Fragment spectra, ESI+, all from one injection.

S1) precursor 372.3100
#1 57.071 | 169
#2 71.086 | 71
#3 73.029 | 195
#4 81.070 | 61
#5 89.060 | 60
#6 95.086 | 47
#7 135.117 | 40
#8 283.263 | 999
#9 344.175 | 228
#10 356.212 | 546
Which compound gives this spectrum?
Best ion formula, uncertain: C21H42NO4+. This scan alone may not settle the call. Retention time: 625 s.
Peaks:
- 57.071: C4H9+
- 71.086: C5H11+
- 73.029: C3H5O2+
- 81.070: C6H9+
- 95.086: C7H11+
- 135.117: C10H15+
- 283.263: C18H35O2+

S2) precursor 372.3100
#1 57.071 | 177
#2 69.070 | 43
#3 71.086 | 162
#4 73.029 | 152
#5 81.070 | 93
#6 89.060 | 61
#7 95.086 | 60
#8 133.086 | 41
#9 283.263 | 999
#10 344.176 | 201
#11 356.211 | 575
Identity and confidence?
Best ion formula, uncertain: C21H42NO4+. This scan alone may not settle the call. Retention time: 627 s.
Peaks:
- 57.071: C4H9+
- 69.070: C5H9+
- 71.086: C5H11+
- 73.029: C3H5O2+
- 81.070: C6H9+
- 95.086: C7H11+
- 283.263: C18H35O2+

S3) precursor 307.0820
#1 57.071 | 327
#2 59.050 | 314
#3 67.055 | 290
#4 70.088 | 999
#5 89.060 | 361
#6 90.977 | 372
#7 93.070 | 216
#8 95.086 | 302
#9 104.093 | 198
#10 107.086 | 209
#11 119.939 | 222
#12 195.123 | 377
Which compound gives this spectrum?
Fragments with one fitting formula: 107.086 C8H11+, 95.086 C7H11+, 89.060 C4H9O2+, 67.055 C5H7+, 59.050 C3H7O+, 57.071 C4H9+. Possible markers: 89.060 (polyethylene glycol unit). Retention time: 627 s.

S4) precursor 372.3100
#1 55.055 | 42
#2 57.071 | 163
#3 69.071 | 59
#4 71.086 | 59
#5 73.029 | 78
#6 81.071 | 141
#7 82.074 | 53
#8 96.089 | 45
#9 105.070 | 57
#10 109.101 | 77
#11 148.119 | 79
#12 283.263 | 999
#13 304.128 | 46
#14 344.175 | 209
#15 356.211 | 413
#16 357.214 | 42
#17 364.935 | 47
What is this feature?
Best ion formula, uncertain: C21H42NO4+. Retention time: 628 s.
Peaks:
- 55.055: C4H7+
- 57.071: C4H9+
- 69.071: C5H9+
- 71.086: C5H11+
- 73.029: C3H5O2+
- 81.071: C6H9+
- 105.070: C8H9+
- 109.101: C8H13+
- 283.263: C18H35O2+

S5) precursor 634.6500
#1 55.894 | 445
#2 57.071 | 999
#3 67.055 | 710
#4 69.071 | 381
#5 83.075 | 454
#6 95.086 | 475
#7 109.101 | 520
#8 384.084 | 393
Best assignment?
Best ion formula, uncertain: C42H84NO2+. Retention time: 628 s.
Peaks:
- 57.071: C4H9+
- 67.055: C5H7+
- 69.071: C5H9+
- 95.086: C7H11+
- 109.101: C8H13+

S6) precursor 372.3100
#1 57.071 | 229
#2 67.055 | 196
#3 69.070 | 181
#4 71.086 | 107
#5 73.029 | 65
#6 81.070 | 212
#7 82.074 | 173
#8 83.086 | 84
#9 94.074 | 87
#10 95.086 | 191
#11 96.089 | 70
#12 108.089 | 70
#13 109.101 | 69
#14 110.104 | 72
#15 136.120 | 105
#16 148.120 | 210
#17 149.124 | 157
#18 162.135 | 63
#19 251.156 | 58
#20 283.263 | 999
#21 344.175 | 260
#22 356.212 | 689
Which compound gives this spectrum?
Best ion formula, uncertain: C21H42NO4+. Retention time: 629 s.
Peaks:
- 57.071: C4H9+
- 67.055: C5H7+
- 69.070: C5H9+
- 71.086: C5H11+
- 73.029: C3H5O2+
- 81.070: C6H9+
- 83.086: C6H11+
- 95.086: C7H11+
- 109.101: C8H13+
- 283.263: C18H35O2+

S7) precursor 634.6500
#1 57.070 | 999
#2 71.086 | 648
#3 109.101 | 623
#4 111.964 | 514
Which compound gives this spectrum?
Best ion formula, uncertain: C42H84NO2+. Retention time: 629 s.
Peaks:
- 57.070: C4H9+
- 71.086: C5H11+
- 109.101: C8H13+

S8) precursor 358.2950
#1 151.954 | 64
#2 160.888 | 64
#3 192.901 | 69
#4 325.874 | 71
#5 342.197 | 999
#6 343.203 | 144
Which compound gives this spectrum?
Best ion formula, uncertain: C20H40NO4+. This ion alone may not settle the call. Retention time: 630 s.

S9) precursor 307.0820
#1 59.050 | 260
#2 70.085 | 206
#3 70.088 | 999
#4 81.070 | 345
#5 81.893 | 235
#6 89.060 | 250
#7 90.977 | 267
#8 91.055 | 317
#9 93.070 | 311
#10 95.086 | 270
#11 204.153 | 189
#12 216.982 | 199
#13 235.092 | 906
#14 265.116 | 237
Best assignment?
Best ion formula, uncertain: C16H11N4O3+. This spectrum alone may not be enough to confirm it. Retention time: 631 s.

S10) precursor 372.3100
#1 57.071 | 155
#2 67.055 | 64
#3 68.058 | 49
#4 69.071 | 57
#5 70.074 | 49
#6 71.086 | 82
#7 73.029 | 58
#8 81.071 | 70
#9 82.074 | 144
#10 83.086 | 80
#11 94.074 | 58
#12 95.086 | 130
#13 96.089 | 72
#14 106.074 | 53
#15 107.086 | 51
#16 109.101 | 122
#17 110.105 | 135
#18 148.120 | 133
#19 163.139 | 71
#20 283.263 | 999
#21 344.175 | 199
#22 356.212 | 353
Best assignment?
Best ion formula, uncertain: C21H42NO4+. Retention time: 631 s.
Peaks:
- 57.071: C4H9+
- 67.055: C5H7+
- 69.071: C5H9+
- 71.086: C5H11+
- 73.029: C3H5O2+
- 81.071: C6H9+
- 83.086: C6H11+
- 95.086: C7H11+
- 107.086: C8H11+
- 109.101: C8H13+
- 283.263: C18H35O2+

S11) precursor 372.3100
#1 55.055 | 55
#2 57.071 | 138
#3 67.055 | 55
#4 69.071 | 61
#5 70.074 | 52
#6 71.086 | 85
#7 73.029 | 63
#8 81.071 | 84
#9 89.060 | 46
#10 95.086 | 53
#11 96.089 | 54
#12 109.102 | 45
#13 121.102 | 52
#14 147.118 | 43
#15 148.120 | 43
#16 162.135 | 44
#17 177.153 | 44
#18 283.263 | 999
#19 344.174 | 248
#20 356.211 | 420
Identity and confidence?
Best ion formula, uncertain: C21H42NO4+. Retention time: 633 s.
Peaks:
- 55.055: C4H7+
- 57.071: C4H9+
- 67.055: C5H7+
- 69.071: C5H9+
- 71.086: C5H11+
- 73.029: C3H5O2+
- 81.071: C6H9+
- 95.086: C7H11+
- 109.102: C8H13+
- 121.102: C9H13+
- 147.118: C11H15+
- 283.263: C18H35O2+

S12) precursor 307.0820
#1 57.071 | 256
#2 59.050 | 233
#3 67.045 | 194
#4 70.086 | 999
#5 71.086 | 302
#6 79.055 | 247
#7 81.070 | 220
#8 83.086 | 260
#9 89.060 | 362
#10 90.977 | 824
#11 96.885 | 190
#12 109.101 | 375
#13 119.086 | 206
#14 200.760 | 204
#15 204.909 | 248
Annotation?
Fragments with one fitting formula: 119.086 C9H11+, 109.101 C8H13+, 89.060 C4H9O2+, 83.086 C6H11+, 81.070 C6H9+, 79.055 C6H7+, 71.086 C5H11+, 59.050 C3H7O+, 57.071 C4H9+. Possible markers: 89.060 (polyethylene glycol unit). Retention time: 633 s.

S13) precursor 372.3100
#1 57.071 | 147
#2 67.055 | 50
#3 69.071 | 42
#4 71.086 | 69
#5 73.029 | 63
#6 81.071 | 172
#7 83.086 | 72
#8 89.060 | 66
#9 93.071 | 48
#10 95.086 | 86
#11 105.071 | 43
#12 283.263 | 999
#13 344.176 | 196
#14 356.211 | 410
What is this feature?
Best ion formula, uncertain: C21H42NO4+. Retention time: 634 s.
Peaks:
- 57.071: C4H9+
- 67.055: C5H7+
- 69.071: C5H9+
- 71.086: C5H11+
- 73.029: C3H5O2+
- 81.071: C6H9+
- 83.086: C6H11+
- 93.071: C7H9+
- 95.086: C7H11+
- 105.071: C8H9+
- 283.263: C18H35O2+

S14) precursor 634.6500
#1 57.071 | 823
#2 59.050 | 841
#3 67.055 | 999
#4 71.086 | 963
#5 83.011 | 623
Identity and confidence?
Best ion formula, uncertain: C42H84NO2+. Retention time: 634 s.
Peaks:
- 57.071: C4H9+
- 59.050: C3H7O+
- 67.055: C5H7+
- 71.086: C5H11+

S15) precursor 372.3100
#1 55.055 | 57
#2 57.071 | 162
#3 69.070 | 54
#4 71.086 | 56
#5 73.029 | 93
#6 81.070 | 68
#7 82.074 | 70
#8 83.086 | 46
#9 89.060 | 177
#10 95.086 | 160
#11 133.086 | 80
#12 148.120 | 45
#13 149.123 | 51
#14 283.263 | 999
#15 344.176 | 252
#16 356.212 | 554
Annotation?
Best ion formula, uncertain: C21H42NO4+. This scan alone may not settle the call. Retention time: 635 s.
Peaks:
- 55.055: C4H7+
- 57.071: C4H9+
- 69.070: C5H9+
- 71.086: C5H11+
- 73.029: C3H5O2+
- 81.070: C6H9+
- 83.086: C6H11+
- 95.086: C7H11+
- 283.263: C18H35O2+

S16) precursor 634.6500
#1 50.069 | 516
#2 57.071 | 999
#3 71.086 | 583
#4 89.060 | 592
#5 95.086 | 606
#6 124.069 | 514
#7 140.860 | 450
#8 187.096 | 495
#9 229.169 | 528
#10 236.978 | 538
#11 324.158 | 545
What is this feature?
Best ion formula, uncertain: C42H84NO2+. Retention time: 636 s.

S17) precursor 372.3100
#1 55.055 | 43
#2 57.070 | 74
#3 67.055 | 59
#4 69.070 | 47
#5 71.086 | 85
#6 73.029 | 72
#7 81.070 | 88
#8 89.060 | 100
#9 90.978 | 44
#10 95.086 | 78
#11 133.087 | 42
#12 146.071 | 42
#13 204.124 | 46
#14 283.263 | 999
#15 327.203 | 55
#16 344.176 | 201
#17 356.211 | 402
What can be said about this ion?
Best ion formula, uncertain: C21H42NO4+. This scan alone may not settle the call. Retention time: 636 s.
Peaks:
- 55.055: C4H7+
- 57.070: C4H9+
- 67.055: C5H7+
- 69.070: C5H9+
- 71.086: C5H11+
- 73.029: C3H5O2+
- 81.070: C6H9+
- 95.086: C7H11+
- 204.124: C9H18NO4+
- 283.263: C18H35O2+

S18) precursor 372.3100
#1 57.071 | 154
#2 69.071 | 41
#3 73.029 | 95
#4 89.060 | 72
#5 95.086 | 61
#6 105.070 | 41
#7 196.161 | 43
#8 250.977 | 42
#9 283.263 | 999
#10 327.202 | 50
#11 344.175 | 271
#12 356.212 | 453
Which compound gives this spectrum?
Best ion formula, uncertain: C21H42NO4+. This scan alone may not settle the call. Retention time: 638 s.
Peaks:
- 57.071: C4H9+
- 69.071: C5H9+
- 73.029: C3H5O2+
- 95.086: C7H11+
- 105.070: C8H9+
- 283.263: C18H35O2+

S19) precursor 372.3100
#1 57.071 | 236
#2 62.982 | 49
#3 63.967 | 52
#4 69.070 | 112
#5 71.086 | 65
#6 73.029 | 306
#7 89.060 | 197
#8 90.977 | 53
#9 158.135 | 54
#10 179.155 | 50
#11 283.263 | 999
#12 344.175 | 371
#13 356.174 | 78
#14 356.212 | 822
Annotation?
Best ion formula, uncertain: C21H42NO4+. This scan alone may not settle the call. Retention time: 639 s.
Peaks:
- 57.071: C4H9+
- 69.070: C5H9+
- 71.086: C5H11+
- 73.029: C3H5O2+
- 283.263: C18H35O2+

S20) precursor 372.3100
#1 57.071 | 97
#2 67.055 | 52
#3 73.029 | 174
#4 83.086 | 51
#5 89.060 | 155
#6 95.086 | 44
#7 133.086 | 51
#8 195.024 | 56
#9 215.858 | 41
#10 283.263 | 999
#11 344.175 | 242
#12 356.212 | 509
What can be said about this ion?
Best ion formula, uncertain: C21H42NO4+. This scan alone may not settle the call. Retention time: 640 s.
Peaks:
- 57.071: C4H9+
- 67.055: C5H7+
- 73.029: C3H5O2+
- 83.086: C6H11+
- 95.086: C7H11+
- 283.263: C18H35O2+

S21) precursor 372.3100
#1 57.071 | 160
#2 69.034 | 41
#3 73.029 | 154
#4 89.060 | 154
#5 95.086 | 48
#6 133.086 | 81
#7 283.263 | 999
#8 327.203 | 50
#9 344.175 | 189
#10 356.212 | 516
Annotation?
Best ion formula, uncertain: C21H42NO4+. This scan alone may not settle the call. Retention time: 641 s.
Peaks:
- 57.071: C4H9+
- 69.034: C4H5O+
- 73.029: C3H5O2+
- 95.086: C7H11+
- 283.263: C18H35O2+

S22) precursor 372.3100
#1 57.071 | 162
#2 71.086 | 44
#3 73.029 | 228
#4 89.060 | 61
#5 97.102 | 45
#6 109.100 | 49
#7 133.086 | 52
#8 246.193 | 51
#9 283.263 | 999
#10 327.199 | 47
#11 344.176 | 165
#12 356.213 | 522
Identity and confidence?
Best ion formula, uncertain: C21H42NO4+. This scan alone may not settle the call. Retention time: 642 s.
Peaks:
- 57.071: C4H9+
- 71.086: C5H11+
- 73.029: C3H5O2+
- 97.102: C7H13+
- 109.100: C8H13+
- 283.263: C18H35O2+

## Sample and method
Mass spectrometer: Q Exactive
Preparation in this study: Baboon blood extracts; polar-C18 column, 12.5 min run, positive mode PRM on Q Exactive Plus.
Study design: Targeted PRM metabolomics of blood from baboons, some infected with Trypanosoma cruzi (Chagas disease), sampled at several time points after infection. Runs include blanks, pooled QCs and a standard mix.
Run type: pooled QC
Method: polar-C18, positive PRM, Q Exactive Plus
Dataset: Massive UTEP BB Pos PRM 04192019
